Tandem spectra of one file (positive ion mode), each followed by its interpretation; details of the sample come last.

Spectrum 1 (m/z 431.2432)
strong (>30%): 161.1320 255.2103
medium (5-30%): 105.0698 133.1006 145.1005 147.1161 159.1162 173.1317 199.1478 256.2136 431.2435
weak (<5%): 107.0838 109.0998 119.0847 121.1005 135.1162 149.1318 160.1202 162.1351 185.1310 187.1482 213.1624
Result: [M+H-2H2O]+ of C25H38O8; probably Androsterone glucuronide, CC12CCC3C(CCC4CC(OC5OC(C(=O)O)C(O)C(O)C5O)CCC43C)C1CCC2=O or a near isomer. tR 4.7 min.
Peaks:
105.0698: C8H9+
121.1005: C9H13+
133.1006: C10H13+
135.1162: C10H15+
145.1005: C11H13+
147.1161: C11H15+
159.1162: C12H15+
161.1320: C12H17+
173.1317: C13H17+
199.1478: C15H19+
213.1624: C16H21+
255.2103: C19H27+
431.2435: C25H35O6+ precursor
Structure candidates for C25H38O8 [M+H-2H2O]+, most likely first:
Androsterone glucuronide, CC12CCC3C(CCC4CC(OC5OC(C(=O)O)C(O)C(O)C5O)CCC43C)C1CCC2=O 0.82
5alpha-dihydrotestosterone 17-O-(beta-glucuronate), CC12CCC(=O)CC1CCC1C2CCC2(C)C(OC3OC(C(=O)O)C(O)C(O)C3O)CCC12 0.06
something else 0.12

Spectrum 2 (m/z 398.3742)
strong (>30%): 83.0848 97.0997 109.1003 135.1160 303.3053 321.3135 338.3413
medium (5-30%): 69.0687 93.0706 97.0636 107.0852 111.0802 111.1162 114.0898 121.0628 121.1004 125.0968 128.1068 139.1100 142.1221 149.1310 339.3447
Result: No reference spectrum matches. Formula candidates: C23H48N3O2+ 0.16. Small ions: 149.1310 C11H17+, 142.1221 C8H16NO+, 135.1160 C10H15+, 128.1068 C7H14NO+, 121.1004 C9H13+, 111.1162 C8H15+, 111.0802 C7H11O+, 109.1003 C8H13+, 107.0852 C8H11+, 97.0997 C7H13+, 83.0848 C6H11+, 69.0687 C5H9+. tR 9.2 min.

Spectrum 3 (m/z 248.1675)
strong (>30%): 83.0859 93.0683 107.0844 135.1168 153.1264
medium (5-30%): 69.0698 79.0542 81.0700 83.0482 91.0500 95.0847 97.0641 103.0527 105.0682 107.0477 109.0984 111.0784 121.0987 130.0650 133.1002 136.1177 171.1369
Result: Ion formula probably C12H26NO2S+. Another ion of the same compound would help confirm this. tR 4.4 min.
Peaks:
69.0698: C5H9+
79.0542: C6H7+
81.0700: C6H9+
83.0482: C5H7O+
83.0859: C6H11+
95.0847: C7H11+
97.0641: C6H9O+
103.0527: C8H7+
107.0477: C7H7O+
107.0844: C8H11+
133.1002: C10H13+
135.1168: C10H15+
153.1264: C10H17O+ (C2H9NOS lost)
171.1369: C10H19O2+ (C2H7NS lost)

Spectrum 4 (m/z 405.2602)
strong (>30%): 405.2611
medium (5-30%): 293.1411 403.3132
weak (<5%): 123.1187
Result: Ion formula probably C22H38NaO5+. tR 8.0 min.

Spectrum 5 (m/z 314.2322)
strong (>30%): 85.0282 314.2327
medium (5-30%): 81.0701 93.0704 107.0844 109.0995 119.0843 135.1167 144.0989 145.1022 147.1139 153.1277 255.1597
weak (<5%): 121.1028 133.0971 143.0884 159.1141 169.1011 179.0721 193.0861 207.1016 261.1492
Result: Ion formula C17H32NO4+; adduct and structure open. A better scan would help confirm this. tR 4.3 min.
Peaks:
81.0701: C6H9+
85.0282: C4H5O2+
107.0844: C8H11+
119.0843: C9H11+
135.1167: C10H15+
169.1011: C13H13+
314.2327: C17H32NO4+ precursor

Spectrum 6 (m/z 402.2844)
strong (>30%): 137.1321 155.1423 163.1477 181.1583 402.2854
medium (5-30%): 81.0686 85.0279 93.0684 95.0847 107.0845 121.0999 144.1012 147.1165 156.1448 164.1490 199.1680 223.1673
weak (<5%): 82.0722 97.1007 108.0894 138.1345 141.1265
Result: Ion C21H40NO6+, likely [M+H]+ of C21H39NO6; structure open. tR 4.5 min.
Peaks:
81.0686: C6H9+
85.0279: C4H5O2+
93.0684: C7H9+
95.0847: C7H11+
97.1007: C7H13+
107.0845: C8H11+
121.0999: C9H13+
137.1321: C10H17+
141.1265: C9H17O+
144.1012: C7H14NO2+
147.1165: C11H15+
155.1423: C10H19O+
163.1477: C12H19+
181.1583: C12H21O+
199.1680: C12H23O2+
223.1673: C14H23O2+
402.2854: C21H40NO6+ precursor

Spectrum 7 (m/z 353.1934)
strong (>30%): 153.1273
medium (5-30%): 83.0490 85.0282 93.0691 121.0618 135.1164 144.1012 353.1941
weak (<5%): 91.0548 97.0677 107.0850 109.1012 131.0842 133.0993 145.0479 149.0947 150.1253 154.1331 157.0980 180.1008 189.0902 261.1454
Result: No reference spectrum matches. Formula: undetermined. Small ions: 153.1273 C10H17O+, 135.1164 C10H15+, 93.0691 C7H9+, 85.0282 C4H5O2+, 83.0490 C5H7O+. tR 4.5 min.

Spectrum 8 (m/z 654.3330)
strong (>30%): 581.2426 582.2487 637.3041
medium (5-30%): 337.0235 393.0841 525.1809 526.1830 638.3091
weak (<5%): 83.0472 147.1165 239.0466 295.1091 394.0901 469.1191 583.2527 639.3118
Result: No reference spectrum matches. Formula candidates: C29H52NO15+ 0.79. If right, neutral C29H48O15, [M+NH4]+. If C29H52NO15+: main product ions: 637.3041 C29H49O15+, 581.2426 C25H41O15+, 525.1809 C21H33O15+, 393.0841 C11H21O15+, 337.0235 C7H13O15+, 147.1165 C11H15+. Precursor loses NH3 to 637.3041. tR 8.1 min.

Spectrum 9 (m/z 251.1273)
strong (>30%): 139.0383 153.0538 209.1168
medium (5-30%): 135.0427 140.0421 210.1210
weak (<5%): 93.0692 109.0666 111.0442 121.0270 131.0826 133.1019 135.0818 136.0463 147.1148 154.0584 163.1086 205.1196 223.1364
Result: Ion C14H19O4+, likely [M+H]+ of C14H18O4; structure open. tR 4.7 min.
Peaks:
93.0692: C7H9+
121.0270: C7H5O2+
135.0427: C8H7O2+
139.0383: C7H7O3+
153.0538: C8H9O3+ (C6H10O lost)
209.1168: C12H17O3+ (C2H2O lost)

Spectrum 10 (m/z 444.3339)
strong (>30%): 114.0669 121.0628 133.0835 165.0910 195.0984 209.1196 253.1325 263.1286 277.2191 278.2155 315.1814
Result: Ion formula C24H46NO6+; adduct and structure open. A better scan would help confirm this. tR 10.0 min.

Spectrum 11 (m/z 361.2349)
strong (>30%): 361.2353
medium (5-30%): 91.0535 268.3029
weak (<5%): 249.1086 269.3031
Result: Ion formula probably C20H34NaO4+. tR 8.0 min.
Peaks:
91.0535: C7H7+
249.1086: C12H18NaO4+
361.2353: C20H34NaO4+ precursor

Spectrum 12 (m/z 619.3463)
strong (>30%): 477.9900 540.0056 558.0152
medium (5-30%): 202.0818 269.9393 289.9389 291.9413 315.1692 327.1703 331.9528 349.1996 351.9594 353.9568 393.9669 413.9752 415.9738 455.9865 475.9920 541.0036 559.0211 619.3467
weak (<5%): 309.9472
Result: Ion formula probably C33H48N4NaO6+. A better scan would help confirm this. Some main peaks are unassigned, so the spectrum may be mixed. tR 5.4 min.

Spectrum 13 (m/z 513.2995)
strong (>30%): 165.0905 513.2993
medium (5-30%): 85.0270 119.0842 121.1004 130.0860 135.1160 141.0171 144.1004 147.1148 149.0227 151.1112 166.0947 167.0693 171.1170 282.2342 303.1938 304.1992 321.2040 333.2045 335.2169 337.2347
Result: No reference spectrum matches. Formula candidates: C22H45N2O11+ 0.12. Small ions: 151.1112 C10H15O+, 135.1160 C10H15+, 130.0860 C6H12NO2+, 121.1004 C9H13+, 119.0842 C9H11+. tR 4.6 min.

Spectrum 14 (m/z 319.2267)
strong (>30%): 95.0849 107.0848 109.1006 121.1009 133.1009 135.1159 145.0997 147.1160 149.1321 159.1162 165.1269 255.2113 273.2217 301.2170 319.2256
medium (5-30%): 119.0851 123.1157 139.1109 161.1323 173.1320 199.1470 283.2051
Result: Ion C20H31O3+, likely [M+H]+ of C20H30O3; structure open. tR 5.0 min.
Peaks:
95.0849: C7H11+
107.0848: C8H11+
109.1006: C8H13+
119.0851: C9H11+
121.1009: C9H13+
123.1157: C9H15+
133.1009: C10H13+
135.1159: C10H15+
139.1109: C9H15O+
145.0997: C11H13+
147.1160: C11H15+
149.1321: C11H17+
159.1162: C12H15+
161.1323: C12H17+
165.1269: C11H17O+
173.1320: C13H17+
199.1470: C15H19+
283.2051: C20H27O+ (2 H2O lost)
319.2256: C20H31O3+ precursor
Structure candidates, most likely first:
Isosteviol, CC12CCC3C(CCC4C(C)(C(=O)O)CCCC34C)(CC1=O)C2 as [M+H]+ 0.23
Steviol, C=C1CC23CCC4C(C)(C(=O)O)CCCC4(C)C2CCC1(O)C3 as [M+H]+ 0.12
C=C1CCC2C(C)(C(=O)O)CCCC2(C)C1CCC(=CCO)CO as [M+H-H2O]+ 0.08
something else 0.57

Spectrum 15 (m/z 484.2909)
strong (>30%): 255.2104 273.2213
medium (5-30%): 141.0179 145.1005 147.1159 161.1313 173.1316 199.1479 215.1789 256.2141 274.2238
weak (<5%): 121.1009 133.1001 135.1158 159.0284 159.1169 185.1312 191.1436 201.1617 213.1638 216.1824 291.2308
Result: [M+NH4]+ of C25H38O8; probably Androsterone glucuronide, CC12CCC3C(CCC4CC(OC5OC(C(=O)O)C(O)C(O)C5O)CCC43C)C1CCC2=O or a near isomer. tR 4.8 min.
Peaks:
135.1158: C10H15+
141.0179: C6H5O4+
145.1005: C11H13+
147.1159: C11H15+
159.1169: C12H15+
161.1313: C12H17+
173.1316: C13H17+
199.1479: C15H19+
215.1789: C16H23+
255.2104: C19H27+
273.2213: C19H29O+
291.2308: C19H31O2+
Structure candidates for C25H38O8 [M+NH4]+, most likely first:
Androsterone glucuronide, CC12CCC3C(CCC4CC(OC5OC(C(=O)O)C(O)C(O)C5O)CCC43C)C1CCC2=O 0.75
5alpha-dihydrotestosterone 17-O-(beta-glucuronate), CC12CCC(=O)CC1CCC1C2CCC2(C)C(OC3OC(C(=O)O)C(O)C(O)C3O)CCC12 0.05
something else 0.20

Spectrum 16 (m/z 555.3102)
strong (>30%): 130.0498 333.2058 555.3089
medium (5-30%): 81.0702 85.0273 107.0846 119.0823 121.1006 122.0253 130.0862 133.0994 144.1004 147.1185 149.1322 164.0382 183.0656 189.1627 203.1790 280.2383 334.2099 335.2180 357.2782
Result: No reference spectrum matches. Formula: undetermined. Small ions: 149.1322 C11H17+, 130.0862 C6H12NO2+, 130.0498 C5H8NO3+, 121.1006 C9H13+, 107.0846 C8H11+, 85.0273 C4H5O2+, 81.0702 C6H9+. tR 5.1 min.

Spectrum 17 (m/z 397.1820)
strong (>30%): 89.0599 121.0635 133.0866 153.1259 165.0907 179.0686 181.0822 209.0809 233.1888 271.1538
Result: Ion formula probably C18H30NaO8+. A better scan would help confirm this. tR 10.6 min.
Peaks:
89.0599: C4H9O2+
121.0635: C8H9O+
153.1259: C10H17O+
165.0907: C10H13O2+
179.0686: C10H11O3+
181.0822: C8H14NaO3+
209.0809: C11H13O4+
233.1888: C16H25O+
271.1538: C14H23O5+

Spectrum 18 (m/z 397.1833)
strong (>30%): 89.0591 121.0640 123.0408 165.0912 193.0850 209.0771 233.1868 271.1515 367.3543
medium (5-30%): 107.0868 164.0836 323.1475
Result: Ion formula probably C18H30NaO8+. A better scan would help confirm this. tR 10.8 min.
Peaks:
89.0591: C4H9O2+
121.0640: C8H9O+
123.0408: C5H8NaO2+
193.0850: C11H13O3+
209.0771: C9H14NaO4+
233.1868: C14H26NaO+
323.1475: C17H23O6+ (CH7NaO2 lost)

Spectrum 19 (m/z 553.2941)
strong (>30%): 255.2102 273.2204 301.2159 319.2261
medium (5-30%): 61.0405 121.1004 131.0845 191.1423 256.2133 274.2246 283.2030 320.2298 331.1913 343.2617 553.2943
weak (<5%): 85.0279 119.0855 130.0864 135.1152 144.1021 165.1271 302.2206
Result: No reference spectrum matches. Formula: undetermined. Small ions: 131.0845 C10H11+, 121.1004 C9H13+. tR 5.0 min.

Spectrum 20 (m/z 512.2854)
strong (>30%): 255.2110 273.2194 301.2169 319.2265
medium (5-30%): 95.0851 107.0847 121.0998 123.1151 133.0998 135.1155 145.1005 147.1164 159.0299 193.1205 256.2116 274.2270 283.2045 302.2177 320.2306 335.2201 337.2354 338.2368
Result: Ion C26H42NO9+, likely [M+NH4]+ of C26H38O9; structure open. tR 5.0 min.
Peaks:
95.0851: C7H11+
107.0847: C8H11+
121.0998: C9H13+
133.0998: C10H13+
135.1155: C10H15+
145.1005: C11H13+
147.1164: C11H15+
193.1205: C12H17O2+
273.2194: C19H29O+
274.2270: C19H30O+•
283.2045: C20H27O+
319.2265: C20H31O3+
335.2201: C20H31O4+
337.2354: C20H33O4+

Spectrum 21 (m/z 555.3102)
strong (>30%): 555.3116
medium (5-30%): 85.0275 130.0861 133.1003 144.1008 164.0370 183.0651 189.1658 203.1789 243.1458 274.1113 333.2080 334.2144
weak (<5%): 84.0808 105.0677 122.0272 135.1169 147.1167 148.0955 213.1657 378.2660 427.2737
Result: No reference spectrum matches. Formula: undetermined. Small ions: 148.0955 C6H14NO3+, 147.1167 C11H15+, 135.1169 C10H15+, 133.1003 C10H13+, 130.0861 C6H12NO2+, 85.0275 C4H5O2+, 84.0808 C5H10N+. Possible markers: 84.0808 (lysine or pipecolate immonium). tR 5.2 min.

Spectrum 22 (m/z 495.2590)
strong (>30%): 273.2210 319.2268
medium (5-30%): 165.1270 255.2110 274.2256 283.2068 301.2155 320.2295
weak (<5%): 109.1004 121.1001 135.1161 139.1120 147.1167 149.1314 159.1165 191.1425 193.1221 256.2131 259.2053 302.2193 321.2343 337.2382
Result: Ion formula probably C26H39O9+. tR 5.0 min.
Peaks:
109.1004: C8H13+
121.1001: C9H13+
165.1270: C11H17O+
273.2210: C19H29O+
301.2155: C20H29O2+
319.2268: C20H31O3+
Structure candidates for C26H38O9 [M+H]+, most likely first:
CC12CCC3C(CCC4C(C)(C(=O)OC5OC(C(=O)O)C(O)C(O)C5O)CCCC34C)(CC1=O)C2 (in silico) 0.11
something else 0.89

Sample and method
Organism or sample type: Homo sapiens
Instrument: maXis
This injection: treatment: flash freeze; material: urine
Dataset: Urine Storage Study 5.16.22
